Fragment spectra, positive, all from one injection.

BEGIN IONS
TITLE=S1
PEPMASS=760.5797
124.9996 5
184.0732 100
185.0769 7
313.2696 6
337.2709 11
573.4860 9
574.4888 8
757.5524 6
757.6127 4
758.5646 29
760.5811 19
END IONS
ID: Ion C42H83NO8P+, likely [M+H]+ of C42H82NO8P; structure open. Likely class: Glycerophospholipids. This scan alone may not settle the call. (p = 0.83). Retention 12.3 min.

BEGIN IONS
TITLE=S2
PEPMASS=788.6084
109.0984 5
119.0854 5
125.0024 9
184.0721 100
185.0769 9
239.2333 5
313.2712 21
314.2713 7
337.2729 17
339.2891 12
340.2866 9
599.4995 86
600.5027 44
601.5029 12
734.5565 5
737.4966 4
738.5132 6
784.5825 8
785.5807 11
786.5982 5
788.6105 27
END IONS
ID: Ion formula probably C44H85NO8P+. The selected precursor is its M+2 isotope peak. (p = 0.50). Retention 12.5 min.

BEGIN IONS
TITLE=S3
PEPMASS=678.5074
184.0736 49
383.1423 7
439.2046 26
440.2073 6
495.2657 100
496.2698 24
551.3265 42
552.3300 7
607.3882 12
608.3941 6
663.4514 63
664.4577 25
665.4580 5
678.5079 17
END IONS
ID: Ion formula C36H73NO8P+; adduct and structure open. Some main peaks are unassigned, so the spectrum may be mixed. Retention 12.5 min.

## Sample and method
Sample origin: Homo sapiens
Acquired on: maXis
Extract: ethyl acetate:methanol:water 2:2:1
Clinical group: cystic fibrosis
Material: lung tissue
Study: Cystic Fibrosis Human lung tissue
